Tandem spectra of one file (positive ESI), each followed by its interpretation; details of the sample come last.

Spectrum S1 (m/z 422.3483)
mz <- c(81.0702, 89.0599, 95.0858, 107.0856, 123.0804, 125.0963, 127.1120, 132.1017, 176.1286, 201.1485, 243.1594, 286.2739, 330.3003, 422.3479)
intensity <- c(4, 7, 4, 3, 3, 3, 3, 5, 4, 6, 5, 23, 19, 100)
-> Assigned ions: 330.3003 C19H40NO3+, 286.2739 C17H36NO2+, 201.1485 C11H21O3+, 132.1017 C6H14NO2+, 95.0858 C7H11+, 81.0702 C6H9+. Ion C22H48NO6+, likely [M]+ of C22H48NO6; structure open. (p = 0.77). It comes off at 4.5 min.
Possible structures for C22H48NO6 [M]+ (probability): CCCCCCCCCCCC[N+](CCOCCO)(CC(O)CO)CC(O)CO (in silico) (0.11); something else (0.89)

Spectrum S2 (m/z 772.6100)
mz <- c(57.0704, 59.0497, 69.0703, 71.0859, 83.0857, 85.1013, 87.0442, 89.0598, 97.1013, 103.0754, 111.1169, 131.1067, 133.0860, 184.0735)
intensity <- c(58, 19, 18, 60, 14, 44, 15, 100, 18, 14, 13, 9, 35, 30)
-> Fragments with one fitting formula: 89.0598 C4H9O2+, 71.0859 C5H11+, 57.0704 C4H9+. No confident formula. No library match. It comes off at 5.9 min.

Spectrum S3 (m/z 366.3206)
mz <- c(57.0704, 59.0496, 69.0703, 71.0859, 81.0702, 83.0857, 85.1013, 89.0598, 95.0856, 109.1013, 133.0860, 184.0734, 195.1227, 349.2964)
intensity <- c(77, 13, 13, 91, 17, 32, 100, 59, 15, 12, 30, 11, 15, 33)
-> Peaks explained: 85.1013 C6H13+, 71.0859 C5H11+. Ion C19H44NO5+, likely [M+NH4]+ of C19H40O5; structure open. (p = 0.76). It comes off at 5.3 min.

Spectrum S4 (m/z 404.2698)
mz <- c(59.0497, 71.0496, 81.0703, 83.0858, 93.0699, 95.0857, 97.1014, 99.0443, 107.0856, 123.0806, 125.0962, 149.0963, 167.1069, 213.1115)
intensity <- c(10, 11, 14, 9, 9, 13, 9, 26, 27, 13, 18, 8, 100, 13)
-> Fragments with one fitting formula: 107.0856 C8H11+, 99.0443 C5H7O2+, 81.0703 C6H9+. No confident formula. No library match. It comes off at 3.7 min.

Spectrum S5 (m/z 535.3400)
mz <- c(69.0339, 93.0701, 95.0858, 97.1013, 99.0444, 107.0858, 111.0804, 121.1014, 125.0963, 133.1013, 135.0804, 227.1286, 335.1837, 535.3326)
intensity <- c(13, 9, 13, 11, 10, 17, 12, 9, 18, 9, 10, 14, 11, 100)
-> Fragments with one fitting formula: 107.0858 C8H11+, 95.0858 C7H11+, 69.0339 C4H5O+. No confident formula. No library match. It comes off at 4.0 min.

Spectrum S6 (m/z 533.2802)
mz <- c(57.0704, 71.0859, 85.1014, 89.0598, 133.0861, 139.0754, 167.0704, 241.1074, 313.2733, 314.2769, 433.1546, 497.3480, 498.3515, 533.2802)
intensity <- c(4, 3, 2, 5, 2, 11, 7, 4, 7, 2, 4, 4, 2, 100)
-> Candidate ion formulas, none certain: C22H45O14+, score 0.74. The first would be C22H44O14 as [M+H]+. Assuming C22H45O14+: main product ions: 167.0704 C9H11O3+, 139.0754 C8H11O2+. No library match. It comes off at 5.7 min.

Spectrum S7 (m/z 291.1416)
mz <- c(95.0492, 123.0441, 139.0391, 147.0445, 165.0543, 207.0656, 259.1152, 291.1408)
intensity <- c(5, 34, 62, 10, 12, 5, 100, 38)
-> Mass differences fit CH4O to 259.1152. Tentative composition C11H24NaO7+. Another ion of the same compound would help confirm this. (p = 0.56). It comes off at 1.1 min.

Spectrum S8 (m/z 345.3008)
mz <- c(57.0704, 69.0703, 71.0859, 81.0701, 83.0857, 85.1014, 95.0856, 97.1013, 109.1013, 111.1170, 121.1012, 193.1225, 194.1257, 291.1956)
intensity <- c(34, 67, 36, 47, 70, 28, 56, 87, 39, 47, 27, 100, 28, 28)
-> Fragment formulas: 97.1013 C7H13+, 95.0856 C7H11+, 83.0857 C6H11+, 69.0703 C5H9+. Ion C20H41O4+, likely [M+H]+ of C20H40O4; structure open. (p = 0.99). It comes off at 5.1 min.

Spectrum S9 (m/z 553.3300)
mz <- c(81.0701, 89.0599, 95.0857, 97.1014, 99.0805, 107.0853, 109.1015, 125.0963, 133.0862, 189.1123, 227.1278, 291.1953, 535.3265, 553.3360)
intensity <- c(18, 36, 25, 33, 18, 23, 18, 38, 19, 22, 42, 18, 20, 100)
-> Fragments with one fitting formula: 97.1014 C7H13+, 95.0857 C7H11+, 89.0599 C4H9O2+. Candidate ion formulas, none certain: C29H49N2O6S+, score 0.11. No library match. It comes off at 5.0 min.

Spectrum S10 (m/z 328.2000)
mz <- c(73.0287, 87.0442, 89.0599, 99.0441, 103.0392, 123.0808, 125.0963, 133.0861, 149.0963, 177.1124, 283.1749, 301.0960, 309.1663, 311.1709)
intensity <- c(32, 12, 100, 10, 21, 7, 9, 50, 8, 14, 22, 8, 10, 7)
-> Fragments with one fitting formula: 133.0861 C6H13O3+, 89.0599 C4H9O2+, 73.0287 C3H5O2+. No confident formula. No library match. It comes off at 2.0 min.

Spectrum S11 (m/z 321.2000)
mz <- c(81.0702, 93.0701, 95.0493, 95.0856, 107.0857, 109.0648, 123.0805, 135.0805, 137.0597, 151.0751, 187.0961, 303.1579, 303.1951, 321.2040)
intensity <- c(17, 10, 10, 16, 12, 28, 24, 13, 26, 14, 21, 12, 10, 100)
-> Fragments with one fitting formula: 109.0648 C7H9O+, 95.0856 C7H11+, 81.0702 C6H9+. No confident formula. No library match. It comes off at 4.0 min.

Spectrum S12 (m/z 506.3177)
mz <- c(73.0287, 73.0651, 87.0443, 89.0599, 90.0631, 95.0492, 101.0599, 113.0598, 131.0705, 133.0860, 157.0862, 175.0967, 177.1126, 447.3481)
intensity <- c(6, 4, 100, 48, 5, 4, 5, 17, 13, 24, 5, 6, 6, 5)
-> Fragment formulas: 133.0860 C6H13O3+, 89.0599 C4H9O2+, 87.0443 C4H7O2+. Tentative composition C21H48NO12+. (p = 0.69). It comes off at 2.3 min.
Possible structures for C21H44O12 [M+NH4]+ (probability): OCCOCCOCC(COCCOCCO)(COCCOCCO)COCCOCCO (0.10); COC(O)COCCOCCOCCOCCOCCOCCOCCOCCOCCO (0.05); something else (0.85)

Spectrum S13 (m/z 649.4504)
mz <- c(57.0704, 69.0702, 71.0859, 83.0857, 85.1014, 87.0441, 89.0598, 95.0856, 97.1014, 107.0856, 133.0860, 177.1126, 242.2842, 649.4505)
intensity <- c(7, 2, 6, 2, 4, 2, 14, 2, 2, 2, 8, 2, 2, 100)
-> Ion C32H66NaO11+, likely [M+Na]+ of C32H66O11; structure open. Another ion of the same compound would help confirm this. (p = 0.83). It comes off at 5.4 min.

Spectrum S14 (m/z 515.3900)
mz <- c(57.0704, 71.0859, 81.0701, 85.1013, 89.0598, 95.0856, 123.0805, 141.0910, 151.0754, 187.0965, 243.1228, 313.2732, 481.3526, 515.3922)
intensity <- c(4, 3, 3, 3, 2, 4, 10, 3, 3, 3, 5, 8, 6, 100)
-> Tentatively CCCCCCCCCCCCCCCOCCOCCOCCOCCOCCOCCO or a related isomer (C27H56O7, [M+Na]+). Another ion of the same compound would help confirm this. (p = 0.50). It comes off at 5.8 min.

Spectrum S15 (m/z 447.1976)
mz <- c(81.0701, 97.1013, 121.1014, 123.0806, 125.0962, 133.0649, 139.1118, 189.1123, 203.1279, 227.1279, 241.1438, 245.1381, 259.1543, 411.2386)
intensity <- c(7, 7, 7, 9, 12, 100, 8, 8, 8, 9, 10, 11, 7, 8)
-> Fragments with one fitting formula: 139.1118 C9H15O+, 97.1013 C7H13+, 81.0701 C6H9+. No confident formula. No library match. It comes off at 4.2 min.

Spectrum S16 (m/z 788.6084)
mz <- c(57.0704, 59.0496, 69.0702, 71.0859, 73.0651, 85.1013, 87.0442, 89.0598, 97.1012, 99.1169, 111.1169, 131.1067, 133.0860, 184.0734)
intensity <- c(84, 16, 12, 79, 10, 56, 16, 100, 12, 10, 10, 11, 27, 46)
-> Fragments with one fitting formula: 89.0598 C4H9O2+, 71.0859 C5H11+, 57.0704 C4H9+. No confident formula. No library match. It comes off at 5.7 min.

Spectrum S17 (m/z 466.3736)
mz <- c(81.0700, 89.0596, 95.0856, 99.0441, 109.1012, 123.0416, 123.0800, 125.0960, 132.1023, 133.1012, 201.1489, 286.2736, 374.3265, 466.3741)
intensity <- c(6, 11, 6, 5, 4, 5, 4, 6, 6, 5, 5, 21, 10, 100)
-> Ion C24H52NO7+, likely [M]+ of C24H52NO7; structure open. This scan alone may not settle the call. (p = 0.76). It comes off at 4.5 min.

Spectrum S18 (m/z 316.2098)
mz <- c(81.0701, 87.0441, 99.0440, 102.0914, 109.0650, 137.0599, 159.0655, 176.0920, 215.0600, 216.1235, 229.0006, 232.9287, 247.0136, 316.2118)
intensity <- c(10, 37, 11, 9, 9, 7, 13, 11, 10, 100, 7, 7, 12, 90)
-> Fragments with one fitting formula: 102.0914 C5H12NO+, 87.0441 C4H7O2+, 81.0701 C6H9+. No confident formula. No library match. It comes off at 0.7 min.

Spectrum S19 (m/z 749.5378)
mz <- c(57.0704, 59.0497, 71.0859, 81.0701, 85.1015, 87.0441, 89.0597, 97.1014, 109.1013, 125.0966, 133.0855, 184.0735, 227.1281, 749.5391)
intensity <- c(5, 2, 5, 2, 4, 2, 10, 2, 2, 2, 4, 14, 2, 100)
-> Fragments with one fitting formula: 89.0597 C4H9O2+, 71.0859 C5H11+, 57.0704 C4H9+. No confident formula. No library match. It comes off at 5.8 min.

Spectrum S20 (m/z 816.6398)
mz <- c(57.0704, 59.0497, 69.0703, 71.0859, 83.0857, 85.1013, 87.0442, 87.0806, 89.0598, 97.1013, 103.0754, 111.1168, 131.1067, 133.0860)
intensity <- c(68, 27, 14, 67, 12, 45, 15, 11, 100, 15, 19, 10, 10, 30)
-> Fragment formulas: 133.0860 C6H13O3+, 89.0598 C4H9O2+, 85.1013 C6H13+, 71.0859 C5H11+, 59.0497 C3H7O+, 57.0704 C4H9+. Ion C42H90NO13+, likely [M+NH4]+ of C42H86O13; structure open. (p = 0.95). It comes off at 5.9 min.
Possible structures for C42H86O13 [M+NH4]+ (probability): CCCCCCCCCCCCOCC(C)OCC(C)OCC(C)OCC(C)OCC(C)OCC(C)OCCOCCOCCOCCOCCOCCO (0.16); CCCCCCCCCCCCCOCC(C)OCC(C)OCC(C)OCC(C)OCC(C)OCCOCCOCCOCCOCCOCCOCCO (in silico) (0.06); something else (0.78)

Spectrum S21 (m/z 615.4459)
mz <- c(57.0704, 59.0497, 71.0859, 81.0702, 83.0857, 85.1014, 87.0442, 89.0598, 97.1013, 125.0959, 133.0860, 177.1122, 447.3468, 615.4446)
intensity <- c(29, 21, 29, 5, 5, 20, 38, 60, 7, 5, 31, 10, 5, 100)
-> Candidate ion formulas, none certain: C34H63O9+, score 0.74. The first would be C34H62O9 as [M+H]+. Assuming C34H63O9+: fragments: 87.0442 C4H7O2+, 71.0859 C5H11+, 59.0497 C3H7O+, 57.0704 C4H9+. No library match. It comes off at 6.0 min.

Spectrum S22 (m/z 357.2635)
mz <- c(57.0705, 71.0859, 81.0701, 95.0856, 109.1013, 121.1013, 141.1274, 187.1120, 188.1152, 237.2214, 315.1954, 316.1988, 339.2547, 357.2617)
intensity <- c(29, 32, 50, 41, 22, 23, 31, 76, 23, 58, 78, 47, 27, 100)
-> Fragments with one fitting formula: 95.0856 C7H11+, 81.0701 C6H9+, 71.0859 C5H11+. No confident formula. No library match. It comes off at 5.1 min.

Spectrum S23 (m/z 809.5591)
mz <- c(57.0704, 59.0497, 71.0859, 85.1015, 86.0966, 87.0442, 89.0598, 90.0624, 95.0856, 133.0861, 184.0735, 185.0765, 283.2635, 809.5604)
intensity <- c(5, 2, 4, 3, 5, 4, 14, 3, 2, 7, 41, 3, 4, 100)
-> Fragments with one fitting formula: 133.0861 C6H13O3+, 89.0598 C4H9O2+, 57.0704 C4H9+. No confident formula. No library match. It comes off at 5.6 min.

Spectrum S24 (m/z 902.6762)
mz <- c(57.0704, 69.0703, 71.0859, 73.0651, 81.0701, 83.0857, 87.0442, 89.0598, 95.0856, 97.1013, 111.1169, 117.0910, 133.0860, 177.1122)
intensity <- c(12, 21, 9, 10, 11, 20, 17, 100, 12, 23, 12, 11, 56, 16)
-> Fragments: 133.0860 C6H13O3+, 89.0598 C4H9O2+. Ion C46H96NO15+, likely [M+NH4]+ of C46H92O15; structure open. (p = 0.77). It comes off at 5.9 min.
Possible structures for C46H92O15 [M+NH4]+ (probability): CCCCCCCCC=CCCCCCCCCOCCOCCOCCOCCOCCOCCOCCOCCOCCOCCOCCOCCOCCOCCO (in silico) (0.07); CCCCCCCCCCCCCCCCCCCC(=O)OCCOCCOCCOCCOCCOCCOCCOCCOCCOCCOCCOCCOCCO (0.06); something else (0.87)

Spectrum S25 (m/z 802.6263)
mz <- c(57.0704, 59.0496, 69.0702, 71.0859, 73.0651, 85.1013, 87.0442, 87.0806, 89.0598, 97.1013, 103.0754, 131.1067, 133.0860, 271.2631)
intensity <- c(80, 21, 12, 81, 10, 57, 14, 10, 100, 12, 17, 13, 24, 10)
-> Main product ions: 89.0598 C4H9O2+, 71.0859 C5H11+. Tentative composition C41H88NO13+. (p = 0.67). It comes off at 5.8 min.
Possible structures for C41H84O13 [M+NH4]+ (probability): CCCCCCCCCCCCCOCCOCCOCCOCCOCCOCCOCCOCCOCCOCCOCCOCCOCCCC (0.15); CCCCCCCCCCCCCCCCCOCCOCCOCCOCCOCCOCCOCCOCCOCCOCCOCCOCCO (0.08); something else (0.77)

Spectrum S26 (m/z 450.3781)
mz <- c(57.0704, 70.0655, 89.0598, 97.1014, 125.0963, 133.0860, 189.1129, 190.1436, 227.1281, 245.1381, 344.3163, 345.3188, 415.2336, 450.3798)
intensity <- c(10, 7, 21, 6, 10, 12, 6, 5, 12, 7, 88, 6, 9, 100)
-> Fragments: 344.3163 C20H42NO3+, 227.1281 C12H19O4+. Tentative composition C24H52NO6+. (p = 0.67). It comes off at 4.5 min.
Possible structures for C24H51NO6 [M+H]+ (probability): CCCCCCCCCCCCN(CCOCCOCCO)CCOCCOCCO (0.44); something else (0.56)

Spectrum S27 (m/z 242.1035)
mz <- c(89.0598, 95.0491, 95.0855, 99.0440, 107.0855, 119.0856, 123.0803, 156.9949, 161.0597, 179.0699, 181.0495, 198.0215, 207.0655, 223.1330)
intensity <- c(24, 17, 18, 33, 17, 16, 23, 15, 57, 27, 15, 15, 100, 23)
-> Mass differences fit H2O + NH3 to 207.0655. Fragments with one fitting formula: 107.0855 C8H11+, 95.0855 C7H11+, 89.0598 C4H9O2+. Candidate ion formulas, none certain: C11H16NO5+, score 0.21. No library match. It comes off at 0.9 min.

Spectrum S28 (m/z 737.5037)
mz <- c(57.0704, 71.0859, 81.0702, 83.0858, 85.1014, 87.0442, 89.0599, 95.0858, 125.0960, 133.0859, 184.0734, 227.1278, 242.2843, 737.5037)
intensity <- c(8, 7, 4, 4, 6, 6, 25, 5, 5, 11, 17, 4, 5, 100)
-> Fragments with one fitting formula: 89.0599 C4H9O2+, 71.0859 C5H11+, 57.0704 C4H9+. No confident formula. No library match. It comes off at 5.4 min.

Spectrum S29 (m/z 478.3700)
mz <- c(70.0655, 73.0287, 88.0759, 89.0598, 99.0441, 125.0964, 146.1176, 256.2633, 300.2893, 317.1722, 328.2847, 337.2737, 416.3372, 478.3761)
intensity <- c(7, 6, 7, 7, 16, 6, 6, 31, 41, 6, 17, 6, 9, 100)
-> Fragments with one fitting formula: 99.0441 C5H7O2+, 89.0598 C4H9O2+, 70.0655 C4H8N+. No confident formula. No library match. It comes off at 4.6 min.

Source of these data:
Organism: Homo sapiens
Instrument: Q Exactive
Study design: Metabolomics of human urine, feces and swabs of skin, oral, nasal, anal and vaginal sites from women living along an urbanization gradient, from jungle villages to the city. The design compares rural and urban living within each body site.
Sample: extract: ethanol-water (9:1); method: C18 positive ESI, Q Exactive; material: nasal cavity; clinical group: healthy
Title: Amerindians UrbanizationGradient
